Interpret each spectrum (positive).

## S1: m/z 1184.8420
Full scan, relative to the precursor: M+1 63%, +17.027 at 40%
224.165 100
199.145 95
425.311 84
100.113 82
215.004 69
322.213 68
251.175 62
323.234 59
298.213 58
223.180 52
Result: [M+H]+ of C62H109N11O11; a weak lead is CC=CCC(C)C=C1C(=O)NC(CC)C(=O)N(C)CC(=O)N(C)C(CC(C)C)C(=O)NC(C(C)C)C(=O)N(C)C(CC(C)C)C(=O)NC(C)C(=O)NC(C)C(=O)N(C)C(CC(C)C)C(=O)N(C)C(CC(C)C)C(=O)N(C)C(C(C)C)C(=O)N1C or something close to it. Elutes at 220 s.
Structure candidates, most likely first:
21% CC=CCC(C)C=C1C(=O)NC(CC)C(=O)N(C)CC(=O)N(C)C(CC(C)C)C(=O)NC(C(C)C)C(=O)N(C)C(CC(C)C)C(=O)NC(C)C(=O)NC(C)C(=O)N(C)C(CC(C)C)C(=O)N(C)C(CC(C)C)C(=O)N(C)C(C(C)C)C(=O)N1C as [M+H]+
5% CC=CCC(C)C1CC(C)C2C(=O)N(C)C1C(=O)NC(CC)C(=O)N(C)CC(=O)N(C)C(CC(C)C)C(=O)NC(C(C)C)C(=O)N(C)C(CC(C)C)C(=O)NC(C)C(=O)NC(C)C(=O)N(C)C(CC(C)C)C(=O)N(C)C(CC(C)C)C(=O)N2C as [M+H]+
3% Isocyclosporin A, CC=CCC(C)C1OC(=O)C(C(C)C)N(C)C(=O)C(CC(C)C)N(C)C(=O)C(CC(C)C)N(C)C(=O)C(C)NC(=O)C(C)NC(=O)C(CC(C)C)N(C)C(=O)C(C(C)C)NC(=O)C(CC(C)C)N(C)C(=O)CN(C)C(=O)C(CC)NC(=O)C1NC as [M+H-H2O]+
71% something else
Peak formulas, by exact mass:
100.113: C6H14N+
199.145: C10H19N2O2+
215.004: C4H7O10+
223.180: C11H21N5+•
224.165: C13H22NO2+
251.175: C12H21N5O+•
298.213: C15H28N3O3+
322.213: C17H28N3O3+
323.234: C18H31N2O3+

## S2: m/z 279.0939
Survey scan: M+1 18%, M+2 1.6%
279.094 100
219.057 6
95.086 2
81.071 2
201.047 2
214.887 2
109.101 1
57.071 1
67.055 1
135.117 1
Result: The ion is C18H16OP+. Elutes at 221 s.

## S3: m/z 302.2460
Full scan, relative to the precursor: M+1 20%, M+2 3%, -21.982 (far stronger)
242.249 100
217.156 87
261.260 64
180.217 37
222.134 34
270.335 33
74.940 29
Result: The ion is C18H33NNaO+. This ion alone may not settle the call. Elutes at 222 s.

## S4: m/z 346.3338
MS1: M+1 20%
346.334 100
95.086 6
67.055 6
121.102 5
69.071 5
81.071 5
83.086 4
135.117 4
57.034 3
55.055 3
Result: Low-mass fragments fit 135.117 C10H15+, 121.102 C9H13+, 95.086 C7H11+, 83.086 C6H11+, 81.071 C6H9+, 69.071 C5H9+, 67.055 C5H7+, 57.034 C3H5O+, 55.055 C4H7+. Elutes at 223 s.

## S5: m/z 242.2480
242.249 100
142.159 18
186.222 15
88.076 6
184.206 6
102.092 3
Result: C15H32NO+; most likely C15H31NO as [M+H]+. No structure assigned. The spectrum may be mixed. Elutes at 224 s.
Peak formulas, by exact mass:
88.076: C4H10NO+
102.092: C5H12NO+
142.159: C9H20N+
184.206: C12H26N+
186.222: C12H28N+
242.249: precursor

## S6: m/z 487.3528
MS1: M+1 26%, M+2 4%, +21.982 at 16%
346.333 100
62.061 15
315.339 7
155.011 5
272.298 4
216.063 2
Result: Low-mass fragments fit 62.061 C2H8NO+. Tentative formulas, best first: C29H47N2O4+ (64% of fragment height). The first would be C29H46N2O4 as [M+H]+. Elutes at 224 s.

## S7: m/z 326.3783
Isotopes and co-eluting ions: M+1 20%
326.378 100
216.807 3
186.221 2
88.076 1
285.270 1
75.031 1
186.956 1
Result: Tentative composition C22H48N+. This scan alone may not settle the call. Elutes at 225 s.

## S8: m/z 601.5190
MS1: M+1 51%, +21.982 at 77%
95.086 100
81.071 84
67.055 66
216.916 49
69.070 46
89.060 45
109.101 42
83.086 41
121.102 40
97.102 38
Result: Low-mass fragments fit 121.102 C9H13+, 109.101 C8H13+, 97.102 C7H13+, 95.086 C7H11+, 89.060 C4H9O2+, 83.086 C6H11+, 81.071 C6H9+, 69.070 C5H9+, 67.055 C5H7+. Possible markers: 89.060 (polyethylene glycol unit). Elutes at 227 s.

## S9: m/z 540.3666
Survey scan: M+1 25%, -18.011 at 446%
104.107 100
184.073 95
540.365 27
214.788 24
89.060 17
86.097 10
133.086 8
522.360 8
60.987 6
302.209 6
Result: A weak lead: LPC 18:0;O, C26H54NO8P, [M+H]+. Elutes at 227 s.
Peak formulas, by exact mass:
86.097: C5H12N+
89.060: C4H9O2+
104.107: C5H14NO+
133.086: C6H13O3+
184.073: C5H15NO4P+
540.365: precursor

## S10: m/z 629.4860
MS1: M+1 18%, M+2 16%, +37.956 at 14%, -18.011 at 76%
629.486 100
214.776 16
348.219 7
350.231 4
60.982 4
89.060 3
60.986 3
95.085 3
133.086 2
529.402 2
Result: Low-mass fragments fit 95.085 C7H11+, 89.060 C4H9O2+. Possible markers: 89.060 (polyethylene glycol unit). Elutes at 227 s.

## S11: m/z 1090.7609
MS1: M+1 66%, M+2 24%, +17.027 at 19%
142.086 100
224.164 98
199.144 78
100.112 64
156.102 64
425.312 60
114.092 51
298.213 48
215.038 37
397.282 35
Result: C55H100N11O11+; most likely C55H99N11O11 as [M+H]+. No structure assigned. Elutes at 228 s.
Structure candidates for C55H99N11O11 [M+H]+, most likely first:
17% CCC1NC(=O)CN(C)C(=O)C(C(C)C)N(C)C(=O)C(CC(C)C)N(C)C(=O)C(CC(C)C)N(C)C(=O)C(C)NC(=O)C(C)NC(=O)C(CC(C)C)N(C)C(=O)C(C(C)C)NC(=O)C(CC(C)C)N(C)C(=O)CN(C)C1=O
83% something else
Peak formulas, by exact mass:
100.112: C6H14N+
114.092: C6H12NO+
142.086: C7H12NO2+
156.102: C8H14NO2+
199.144: C10H19N2O2+
224.164: C13H22NO2+
298.213: C15H28N3O3+

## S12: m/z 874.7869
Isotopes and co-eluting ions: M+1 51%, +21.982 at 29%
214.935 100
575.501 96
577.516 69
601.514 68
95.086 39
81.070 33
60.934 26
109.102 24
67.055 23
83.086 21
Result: The ion is C55H104NO6+. Elutes at 229 s.

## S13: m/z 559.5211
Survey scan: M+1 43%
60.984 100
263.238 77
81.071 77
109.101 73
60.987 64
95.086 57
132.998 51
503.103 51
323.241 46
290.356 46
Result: The ion is C36H67N2O2+. This scan alone may not settle the call. Elutes at 232 s.

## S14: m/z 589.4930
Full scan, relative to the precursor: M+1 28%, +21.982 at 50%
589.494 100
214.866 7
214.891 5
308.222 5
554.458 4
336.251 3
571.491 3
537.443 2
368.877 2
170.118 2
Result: Neutral losses: H2O + NH3 to 554.458. Low-mass fragments fit 170.118 C9H16NO2+. Elutes at 233 s.

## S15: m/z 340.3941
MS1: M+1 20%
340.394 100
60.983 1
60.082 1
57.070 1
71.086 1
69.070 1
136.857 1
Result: The ion is C23H50N+. Elutes at 236 s.
Peak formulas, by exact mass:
57.070: C4H9+
60.082: C3H10N+
69.070: C5H9+
71.086: C5H11+
340.394: precursor

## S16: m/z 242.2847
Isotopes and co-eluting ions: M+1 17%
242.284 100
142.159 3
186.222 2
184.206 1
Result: Likely Tetrabutylammonium, CCCC[N+](CCCC)(CCCC)CCCC or a close isomer (C16H36N, [M]+). Elutes at 249 s.
Structure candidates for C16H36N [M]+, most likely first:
48% Tetrabutylammonium, CCCC[N+](CCCC)(CCCC)CCCC
52% something else
Peak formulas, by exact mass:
142.159: C9H20N+
184.206: C12H26N+
186.222: C12H28N+
242.284: precursor

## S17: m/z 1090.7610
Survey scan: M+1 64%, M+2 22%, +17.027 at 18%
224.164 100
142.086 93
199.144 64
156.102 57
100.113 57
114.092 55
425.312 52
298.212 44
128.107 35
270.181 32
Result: C55H100N11O11+; most likely C55H99N11O11 as [M+H]+. No structure assigned. Elutes at 251 s.
Structure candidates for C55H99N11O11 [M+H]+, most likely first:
17% CCC1NC(=O)CN(C)C(=O)C(C(C)C)N(C)C(=O)C(CC(C)C)N(C)C(=O)C(CC(C)C)N(C)C(=O)C(C)NC(=O)C(C)NC(=O)C(CC(C)C)N(C)C(=O)C(C(C)C)NC(=O)C(CC(C)C)N(C)C(=O)CN(C)C1=O
83% something else
Peak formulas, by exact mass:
100.113: C6H14N+
114.092: C6H12NO+
128.107: C7H14NO+
142.086: C7H12NO2+
156.102: C8H14NO2+
199.144: C10H19N2O2+
270.181: C13H24N3O3+

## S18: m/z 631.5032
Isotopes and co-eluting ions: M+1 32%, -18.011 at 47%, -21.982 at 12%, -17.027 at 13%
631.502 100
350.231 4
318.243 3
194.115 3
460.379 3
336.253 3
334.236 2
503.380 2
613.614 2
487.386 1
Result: Tentative composition C36H68N2NaO5+. Elutes at 255 s.
Peak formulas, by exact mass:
194.115: C9H17NNaO2+
334.236: C18H33NNaO3+
336.253: C18H35NNaO3+
350.231: C18H33NNaO4+
631.502: precursor

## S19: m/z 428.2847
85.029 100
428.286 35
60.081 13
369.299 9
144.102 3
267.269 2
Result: Low-mass fragments fit 85.029 C4H5O2+, 60.081 C3H10N+. Possible markers: 85.029 (the acylcarnitine marker). Tentative formulas, best first: C19H42NO9+ (84% of fragment height). The spectrum may be mixed. Elutes at 257 s.

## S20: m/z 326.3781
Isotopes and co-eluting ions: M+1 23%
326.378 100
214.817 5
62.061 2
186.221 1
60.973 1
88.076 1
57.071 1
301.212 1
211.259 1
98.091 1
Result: Tentative composition C22H48N+. Elutes at 265 s.

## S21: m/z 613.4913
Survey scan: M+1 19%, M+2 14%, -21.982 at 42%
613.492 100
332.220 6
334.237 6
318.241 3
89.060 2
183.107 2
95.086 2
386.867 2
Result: Tentative composition C36H66N2NaO4+. This ion alone may not settle the call. Elutes at 265 s.
Peak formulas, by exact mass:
95.086: C7H11+
318.241: C18H33NNaO2+
332.220: C18H31NNaO3+
334.237: C18H33NNaO3+
613.492: precursor

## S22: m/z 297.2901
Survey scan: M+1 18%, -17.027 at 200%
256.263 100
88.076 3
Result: Tentative composition C18H37N2O+. Elutes at 265 s.
Peak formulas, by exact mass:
256.263: C16H34NO+

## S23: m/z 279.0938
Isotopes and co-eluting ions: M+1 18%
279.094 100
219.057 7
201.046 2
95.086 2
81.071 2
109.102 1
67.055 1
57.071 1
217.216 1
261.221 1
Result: The ion is C18H16OP+. Elutes at 268 s.

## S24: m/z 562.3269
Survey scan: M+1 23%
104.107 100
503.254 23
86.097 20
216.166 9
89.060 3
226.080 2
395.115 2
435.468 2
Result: A weak lead: LPC 18:0, C26H54NO7P, [M+K]+. Elutes at 278 s.
Peak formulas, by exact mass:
86.097: C5H12N+
104.107: C5H14NO+
503.254: C23H45KO7P+

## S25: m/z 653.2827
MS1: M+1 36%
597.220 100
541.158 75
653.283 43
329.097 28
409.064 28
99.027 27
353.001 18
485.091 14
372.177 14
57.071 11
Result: Neutral losses: C4H8 to 597.220. Low-mass fragments fit 57.071 C4H9+. Elutes at 278 s.

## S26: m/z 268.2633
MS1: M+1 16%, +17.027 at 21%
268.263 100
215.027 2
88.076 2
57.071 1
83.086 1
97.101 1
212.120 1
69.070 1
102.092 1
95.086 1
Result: The ion is C17H34NO+. This scan alone may not settle the call. Elutes at 279 s.
Structure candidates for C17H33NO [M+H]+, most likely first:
43% azacyclooctadecan-2-one, O=C1CCCCCCCCCCCCCCCCN1
57% something else
Peak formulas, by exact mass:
57.071: C4H9+
69.070: C5H9+
83.086: C6H11+
88.076: C4H10NO+
95.086: C7H11+
97.101: C7H13+
102.092: C5H12NO+
268.263: precursor

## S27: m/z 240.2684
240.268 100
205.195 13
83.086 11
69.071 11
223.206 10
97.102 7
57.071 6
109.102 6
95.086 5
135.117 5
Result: C16H34N+; most likely C16H33N as [M+H]+. No structure assigned. The spectrum may be mixed. Elutes at 279 s.
Peak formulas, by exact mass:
57.071: C4H9+
69.071: C5H9+
83.086: C6H11+
95.086: C7H11+
97.102: C7H13+
109.102: C8H13+
240.268: precursor

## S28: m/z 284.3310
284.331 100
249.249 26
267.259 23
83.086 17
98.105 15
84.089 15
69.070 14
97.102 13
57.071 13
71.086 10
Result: The ion is C19H42N+. This scan alone may not settle the call. The spectrum may be mixed. Elutes at 283 s.

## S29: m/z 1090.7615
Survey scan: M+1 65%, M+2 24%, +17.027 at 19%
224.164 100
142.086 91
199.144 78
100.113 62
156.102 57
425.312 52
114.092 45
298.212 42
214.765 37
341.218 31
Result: C55H100N11O11+; most likely C55H99N11O11 as [M+H]+. No structure assigned. Elutes at 289 s.
Structure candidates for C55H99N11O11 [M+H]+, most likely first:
17% CCC1NC(=O)CN(C)C(=O)C(C(C)C)N(C)C(=O)C(CC(C)C)N(C)C(=O)C(CC(C)C)N(C)C(=O)C(C)NC(=O)C(C)NC(=O)C(CC(C)C)N(C)C(=O)C(C(C)C)NC(=O)C(CC(C)C)N(C)C(=O)CN(C)C1=O
83% something else
Peak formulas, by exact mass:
100.113: C6H14N+
114.092: C6H12NO+
142.086: C7H12NO2+
156.102: C8H14NO2+
199.144: C10H19N2O2+
224.164: C13H22NO2+

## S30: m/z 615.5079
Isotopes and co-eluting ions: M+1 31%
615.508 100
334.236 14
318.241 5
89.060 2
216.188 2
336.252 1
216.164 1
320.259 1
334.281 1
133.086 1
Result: Tentative composition C36H68N2NaO4+. Elutes at 290 s.
Structure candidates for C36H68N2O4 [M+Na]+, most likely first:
16% CCCCCCCCC=CCCCCCCCC(=O)NOONC(=O)CCCCCCCC=CCCCCCCCC (in silico)
84% something else
Peak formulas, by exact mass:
216.188: C16H24+•
318.241: C18H33NNaO2+
320.259: C20H34NO2+
334.236: C18H33NNaO3+
336.252: C18H35NNaO3+
615.508: precursor

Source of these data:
Organism or sample type: Mus musculus
Mass spectrometer: Thermo Q Exactive HF-X Orbitrap
Material: liver
Method: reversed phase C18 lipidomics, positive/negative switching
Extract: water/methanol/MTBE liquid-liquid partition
Genotype: wild type
Strain: C57BL/6J
Sample metadata: experimental factor(s): p53 +/+
Study: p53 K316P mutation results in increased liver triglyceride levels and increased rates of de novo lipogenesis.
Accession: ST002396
